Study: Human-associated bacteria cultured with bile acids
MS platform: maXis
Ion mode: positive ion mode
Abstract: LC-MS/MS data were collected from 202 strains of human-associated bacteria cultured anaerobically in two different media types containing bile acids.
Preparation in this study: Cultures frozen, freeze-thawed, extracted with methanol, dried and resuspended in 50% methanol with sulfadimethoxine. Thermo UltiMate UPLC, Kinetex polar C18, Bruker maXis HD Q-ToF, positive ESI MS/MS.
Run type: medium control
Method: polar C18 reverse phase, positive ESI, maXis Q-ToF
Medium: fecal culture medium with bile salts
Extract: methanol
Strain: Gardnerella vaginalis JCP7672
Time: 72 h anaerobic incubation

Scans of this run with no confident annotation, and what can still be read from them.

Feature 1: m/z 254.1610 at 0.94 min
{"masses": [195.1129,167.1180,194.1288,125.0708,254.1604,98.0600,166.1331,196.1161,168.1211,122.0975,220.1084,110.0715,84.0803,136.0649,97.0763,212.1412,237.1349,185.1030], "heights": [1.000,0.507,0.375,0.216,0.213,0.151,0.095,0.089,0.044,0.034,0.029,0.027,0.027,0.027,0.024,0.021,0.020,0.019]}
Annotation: Assigned ions: 195.1129 C10H15N2O2+, 194.1288 C10H16N3O+, 167.1180 C9H15N2O+, 166.1331 C9H16N3+, 125.0708 C6H9N2O+, 98.0600 C5H8NO+. Tentatively Verpacamide A, NC(N)=NCCCC1NC(=O)C2CCCN2C1=O or a related isomer (C11H19N5O2, [M+H]+). Class: Carboxylic acids and derivatives.
Chance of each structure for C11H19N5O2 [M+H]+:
Verpacamide A, NC(N)=NCCCC1NC(=O)C2CCCN2C1=O, p=0.66
not listed, p=0.34

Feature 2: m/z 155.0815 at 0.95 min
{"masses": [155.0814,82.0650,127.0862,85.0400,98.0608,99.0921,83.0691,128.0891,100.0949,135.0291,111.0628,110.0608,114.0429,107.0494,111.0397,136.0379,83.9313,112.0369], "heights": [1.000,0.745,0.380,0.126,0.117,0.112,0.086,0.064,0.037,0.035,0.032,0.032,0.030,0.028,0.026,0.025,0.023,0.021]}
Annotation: Neutral losses: CO to 127.0862. Peaks explained: 127.0862 C6H11N2O+, 82.0650 C5H8N+. Likely Cyclo-prolylglycine, O=C1NCC(=O)N2CCCC12 or a close isomer (C7H10N2O2, [M+H]+). Class: Carboxylic acids and derivatives.
Chance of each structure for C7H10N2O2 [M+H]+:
Cyclo-prolylglycine, O=C1NCC(=O)N2CCCC12, p=0.78
3-prop-2-enylpiperazine-2,5-dione, C=CCC1NC(=O)CNC1=O, p=0.08
not listed, p=0.14

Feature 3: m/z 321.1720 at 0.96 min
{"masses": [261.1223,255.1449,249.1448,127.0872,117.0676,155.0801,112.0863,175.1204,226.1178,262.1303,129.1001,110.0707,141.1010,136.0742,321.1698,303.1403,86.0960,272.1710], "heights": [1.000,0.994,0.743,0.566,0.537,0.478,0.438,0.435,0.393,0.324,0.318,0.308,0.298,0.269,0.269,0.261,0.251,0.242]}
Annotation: Low-mass fragments fit 127.0872 C6H11N2O+, 112.0863 C5H10N3+, 110.0707 C5H8N3+, 86.0960 C5H12N+. Possible markers: 110.0707 (histidine immonium), 86.0960 (leucine or isoleucine immonium). Formula: undetermined. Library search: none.

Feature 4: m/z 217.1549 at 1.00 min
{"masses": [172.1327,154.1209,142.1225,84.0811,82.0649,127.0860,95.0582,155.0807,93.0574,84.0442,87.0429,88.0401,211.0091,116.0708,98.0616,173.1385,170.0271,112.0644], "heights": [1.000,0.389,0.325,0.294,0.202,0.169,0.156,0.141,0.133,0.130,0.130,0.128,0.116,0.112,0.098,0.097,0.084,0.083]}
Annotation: Neutral losses: CH3NO to 172.1327, C2H5NO2 to 142.1225. Assigned ions: 172.1327 C9H18NO2+, 155.0807 C7H11N2O2+, 142.1225 C8H16NO+, 127.0860 C6H11N2O+, 84.0811 C5H10N+, 82.0649 C5H8N+. Tentative composition C10H21N2O3+.

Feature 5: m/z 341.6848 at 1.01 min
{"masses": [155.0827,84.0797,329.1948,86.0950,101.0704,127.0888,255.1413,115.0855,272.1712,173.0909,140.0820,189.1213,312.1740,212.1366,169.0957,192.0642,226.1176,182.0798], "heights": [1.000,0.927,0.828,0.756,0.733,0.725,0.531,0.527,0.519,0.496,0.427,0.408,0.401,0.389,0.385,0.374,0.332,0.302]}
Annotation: Low-mass fragments fit 101.0704 C4H9N2O+. Formula: undetermined. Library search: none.

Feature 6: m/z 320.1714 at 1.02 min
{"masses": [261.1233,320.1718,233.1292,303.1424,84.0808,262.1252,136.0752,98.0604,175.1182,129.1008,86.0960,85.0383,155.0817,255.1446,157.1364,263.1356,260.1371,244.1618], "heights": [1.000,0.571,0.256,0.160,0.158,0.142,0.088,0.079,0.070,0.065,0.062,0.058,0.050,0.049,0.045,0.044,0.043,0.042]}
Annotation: Tentatively N=C(N)NCCCC1NC(=O)C(Cc2ccc(O)cc2)NC1=O or a related isomer (C15H21N5O3, [M+H]+).
Chance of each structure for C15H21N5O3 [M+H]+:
N=C(N)NCCCC1NC(=O)C(Cc2ccc(O)cc2)NC1=O, p=0.63
not listed, p=0.37

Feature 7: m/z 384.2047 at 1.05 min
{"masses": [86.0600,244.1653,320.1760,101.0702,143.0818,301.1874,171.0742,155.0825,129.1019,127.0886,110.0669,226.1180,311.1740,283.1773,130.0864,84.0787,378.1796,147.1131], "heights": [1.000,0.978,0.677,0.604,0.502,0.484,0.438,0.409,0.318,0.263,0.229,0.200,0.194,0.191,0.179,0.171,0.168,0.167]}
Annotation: Low-mass fragments fit 130.0864 C6H12NO2+, 101.0702 C4H9N2O+, 86.0600 C4H8NO+. Formula: undetermined. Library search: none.

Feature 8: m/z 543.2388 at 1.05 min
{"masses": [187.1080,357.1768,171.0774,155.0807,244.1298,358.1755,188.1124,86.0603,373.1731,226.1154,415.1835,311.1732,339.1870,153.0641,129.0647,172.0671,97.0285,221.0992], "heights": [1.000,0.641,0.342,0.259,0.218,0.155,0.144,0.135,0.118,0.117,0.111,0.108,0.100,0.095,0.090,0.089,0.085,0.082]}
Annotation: Likely formula C22H34N6O10 ([M+H]+, ion C22H35N6O10+). A better scan would help confirm this.

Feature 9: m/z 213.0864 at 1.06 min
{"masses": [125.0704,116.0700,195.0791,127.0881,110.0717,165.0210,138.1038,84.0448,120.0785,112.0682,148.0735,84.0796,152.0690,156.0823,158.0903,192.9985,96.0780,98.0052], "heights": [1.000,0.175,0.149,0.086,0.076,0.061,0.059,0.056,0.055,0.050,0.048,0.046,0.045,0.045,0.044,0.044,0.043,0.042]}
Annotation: Fragments: 125.0704 C6H9N2O+, 116.0700 C5H10NO2+, 84.0448 C4H6NO+. Tentative composition C9H13N2O4+.

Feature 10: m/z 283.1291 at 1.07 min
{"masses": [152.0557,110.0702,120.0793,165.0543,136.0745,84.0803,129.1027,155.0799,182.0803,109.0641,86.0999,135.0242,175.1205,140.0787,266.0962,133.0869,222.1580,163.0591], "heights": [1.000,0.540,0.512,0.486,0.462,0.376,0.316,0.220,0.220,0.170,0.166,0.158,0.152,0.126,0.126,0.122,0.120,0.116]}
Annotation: Composition C13H19N2O5+; not identified further. A better scan would help confirm this.

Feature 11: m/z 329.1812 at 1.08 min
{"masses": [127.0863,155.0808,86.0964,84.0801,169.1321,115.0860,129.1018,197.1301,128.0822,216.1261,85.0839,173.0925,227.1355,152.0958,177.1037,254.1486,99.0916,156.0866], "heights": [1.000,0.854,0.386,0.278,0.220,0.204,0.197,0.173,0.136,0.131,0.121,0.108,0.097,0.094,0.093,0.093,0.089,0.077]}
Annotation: Tentative composition C14H25N4O5+. A better scan would help confirm this.

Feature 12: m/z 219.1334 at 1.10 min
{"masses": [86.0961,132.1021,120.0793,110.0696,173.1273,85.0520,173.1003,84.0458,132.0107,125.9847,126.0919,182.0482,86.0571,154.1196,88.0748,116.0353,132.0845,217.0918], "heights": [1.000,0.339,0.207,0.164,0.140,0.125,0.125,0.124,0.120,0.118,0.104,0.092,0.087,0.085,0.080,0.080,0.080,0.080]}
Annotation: Neutral losses: CH2O2 to 173.1273. Likely formula C9H18N2O4 ([M+H]+, ion C9H19N2O4+). Class: Carboxylic acids and derivatives.

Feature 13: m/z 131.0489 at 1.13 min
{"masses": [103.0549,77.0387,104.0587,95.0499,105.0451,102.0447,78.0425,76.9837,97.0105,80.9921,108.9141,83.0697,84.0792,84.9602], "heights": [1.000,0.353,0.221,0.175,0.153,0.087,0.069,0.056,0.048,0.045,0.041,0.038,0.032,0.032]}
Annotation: Neutral losses: CO to 103.0549. Composition C9H7O+; not identified further. A better scan would help confirm this.

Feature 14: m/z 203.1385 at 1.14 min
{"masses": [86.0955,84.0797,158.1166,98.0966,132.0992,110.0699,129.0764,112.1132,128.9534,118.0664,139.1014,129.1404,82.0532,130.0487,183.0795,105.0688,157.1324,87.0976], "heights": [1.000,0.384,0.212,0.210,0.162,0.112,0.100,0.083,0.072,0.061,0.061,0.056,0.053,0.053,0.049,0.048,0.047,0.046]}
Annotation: Neutral losses: CH3NO to 158.1166. Likely formula C9H18N2O3 ([M+H]+, ion C9H19N2O3+). Class: Carboxylic acids and derivatives.

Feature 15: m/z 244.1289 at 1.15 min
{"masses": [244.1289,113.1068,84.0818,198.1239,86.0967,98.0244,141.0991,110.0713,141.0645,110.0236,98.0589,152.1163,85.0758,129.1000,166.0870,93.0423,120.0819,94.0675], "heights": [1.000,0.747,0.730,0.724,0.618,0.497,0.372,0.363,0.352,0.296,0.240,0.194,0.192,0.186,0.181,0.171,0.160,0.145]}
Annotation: Neutral losses: CH2O2 to 198.1239. Fragment formulas: 198.1239 C9H16N3O2+, 113.1068 C6H13N2+, 98.0244 C4H4NO2+, 86.0967 C5H12N+. Tentative composition C10H18N3O4+.

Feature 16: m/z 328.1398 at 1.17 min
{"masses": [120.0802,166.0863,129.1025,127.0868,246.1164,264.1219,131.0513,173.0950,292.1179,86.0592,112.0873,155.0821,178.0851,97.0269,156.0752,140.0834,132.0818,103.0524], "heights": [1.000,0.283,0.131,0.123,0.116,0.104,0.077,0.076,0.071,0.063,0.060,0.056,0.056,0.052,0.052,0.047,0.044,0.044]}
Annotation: Neutral losses: C6H10O5 to 166.0863. Tentative composition C15H22NO7+. Class: Carboxylic acids and derivatives.

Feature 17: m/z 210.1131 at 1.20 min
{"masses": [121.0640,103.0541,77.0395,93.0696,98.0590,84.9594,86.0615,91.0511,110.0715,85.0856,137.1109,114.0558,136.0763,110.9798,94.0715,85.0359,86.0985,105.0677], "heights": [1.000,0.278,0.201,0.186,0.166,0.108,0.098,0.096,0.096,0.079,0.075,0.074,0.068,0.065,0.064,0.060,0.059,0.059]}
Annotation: Likely formula C11H15NO3 ([M+H]+, ion C11H16NO3+).
Chance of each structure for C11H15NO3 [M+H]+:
2-hydroxy-N-[2-(4-hydroxyphenyl)ethyl]propanamide, CC(O)C(=O)NCCc1ccc(O)cc1, p=0.08
CN(CCc1cccc(O)c1)CC(=O)O (in silico), p=0.05
not listed, p=0.87

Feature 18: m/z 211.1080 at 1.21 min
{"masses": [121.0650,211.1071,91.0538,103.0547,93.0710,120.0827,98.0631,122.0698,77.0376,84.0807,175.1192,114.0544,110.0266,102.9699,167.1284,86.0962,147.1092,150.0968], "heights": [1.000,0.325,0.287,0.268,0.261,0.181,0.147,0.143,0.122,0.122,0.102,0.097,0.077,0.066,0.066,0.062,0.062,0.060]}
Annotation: Likely formula C10H14N2O3 ([M+H]+, ion C10H15N2O3+). A better scan would help confirm this.

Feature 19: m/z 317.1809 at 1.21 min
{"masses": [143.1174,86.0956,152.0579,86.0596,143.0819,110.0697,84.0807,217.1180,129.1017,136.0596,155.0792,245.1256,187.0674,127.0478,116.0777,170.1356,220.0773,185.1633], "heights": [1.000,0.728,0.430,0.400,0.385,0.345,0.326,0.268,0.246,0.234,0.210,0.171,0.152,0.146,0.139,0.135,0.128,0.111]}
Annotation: Likely formula C13H24N4O5 ([M+H]+, ion C13H25N4O5+). A better scan would help confirm this.
Chance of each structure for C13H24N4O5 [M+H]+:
Gly-Leu-Gln, CC(C)CC(NC(=O)CN)C(=O)NC(CCC(N)=O)C(=O)O, p=0.12
Gly-Ile-Gln, CCC(C)C(NC(=O)CN)C(=O)NC(CCC(N)=O)C(=O)O, p=0.09
not listed, p=0.79

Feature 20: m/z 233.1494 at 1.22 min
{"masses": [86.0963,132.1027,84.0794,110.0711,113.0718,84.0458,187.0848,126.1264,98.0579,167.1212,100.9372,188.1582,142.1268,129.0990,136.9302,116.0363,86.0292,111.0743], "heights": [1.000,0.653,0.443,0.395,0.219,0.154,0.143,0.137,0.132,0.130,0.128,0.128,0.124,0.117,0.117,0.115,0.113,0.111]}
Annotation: Likely formula C10H20N2O4 ([M+H]+, ion C10H21N2O4+).

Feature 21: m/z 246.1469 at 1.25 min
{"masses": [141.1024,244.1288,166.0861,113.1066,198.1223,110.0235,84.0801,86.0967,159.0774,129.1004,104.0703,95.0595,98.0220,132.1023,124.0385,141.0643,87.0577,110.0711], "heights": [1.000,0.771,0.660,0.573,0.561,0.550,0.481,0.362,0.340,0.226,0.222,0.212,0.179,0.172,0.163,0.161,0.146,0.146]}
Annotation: Tentatively Asn-Leu, CC(C)CC(NC(=O)C(N)CC(N)=O)C(=O)O or a related isomer (C10H19N3O4, [M+H]+). Class: Carboxylic acids and derivatives.
Chance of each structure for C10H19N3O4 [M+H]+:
Asn-Leu, CC(C)CC(NC(=O)C(N)CC(N)=O)C(=O)O, p=0.41
Asparaginyl-Isoleucine, CCC(C)C(NC(=O)C(N)CC(N)=O)C(=O)O, p=0.03
not listed, p=0.56

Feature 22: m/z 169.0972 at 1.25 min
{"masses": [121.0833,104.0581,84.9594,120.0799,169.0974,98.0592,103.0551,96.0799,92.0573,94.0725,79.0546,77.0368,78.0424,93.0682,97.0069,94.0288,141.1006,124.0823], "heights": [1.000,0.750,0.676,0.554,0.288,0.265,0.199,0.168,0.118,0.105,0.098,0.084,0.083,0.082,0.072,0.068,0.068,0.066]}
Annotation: Tentative composition C8H13N2O2+.

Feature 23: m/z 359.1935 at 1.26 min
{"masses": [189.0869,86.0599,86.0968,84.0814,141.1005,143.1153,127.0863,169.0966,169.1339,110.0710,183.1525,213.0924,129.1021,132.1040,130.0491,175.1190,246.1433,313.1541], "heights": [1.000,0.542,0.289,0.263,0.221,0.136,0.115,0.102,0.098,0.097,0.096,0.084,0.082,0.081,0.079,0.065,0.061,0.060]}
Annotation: Tentative composition C15H27N4O6+. A better scan would help confirm this.
Chance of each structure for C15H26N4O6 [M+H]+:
CCC(C)C(NC(=O)CNC(=O)CNC(=O)C(C)NC(C)=O)C(=O)O (in silico), p=0.08
COC(=O)C(C)NC(=O)C(C)NC(=O)C(C)NC(=O)C(C)NC(C)=O, p=0.03
not listed, p=0.89

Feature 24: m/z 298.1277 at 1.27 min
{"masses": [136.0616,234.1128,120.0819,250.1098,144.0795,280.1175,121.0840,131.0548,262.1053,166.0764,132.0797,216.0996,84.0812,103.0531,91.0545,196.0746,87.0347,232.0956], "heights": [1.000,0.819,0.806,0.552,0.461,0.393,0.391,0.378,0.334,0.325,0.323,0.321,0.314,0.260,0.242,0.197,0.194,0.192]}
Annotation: Neutral losses: H2O to 280.1175, 2 H2O to 262.1053. Composition C14H20NO6+; not identified further. A better scan would help confirm this.

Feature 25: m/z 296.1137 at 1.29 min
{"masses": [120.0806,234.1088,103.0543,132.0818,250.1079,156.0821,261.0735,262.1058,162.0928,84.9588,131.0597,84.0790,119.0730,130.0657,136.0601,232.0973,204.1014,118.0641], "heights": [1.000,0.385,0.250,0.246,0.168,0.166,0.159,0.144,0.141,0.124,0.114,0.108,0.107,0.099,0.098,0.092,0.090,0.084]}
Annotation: Neutral losses: CH2O2 to 250.1079, C6H8O6 to 120.0806. Main product ions: 250.1079 C13H16NO4+, 232.0973 C13H14NO3+, 136.0601 C4H10NO4+, 130.0657 C9H8N+, 120.0806 C8H10N+, 103.0543 C8H7+. Likely formula C14H17NO6 ([M+H]+, ion C14H18NO6+).
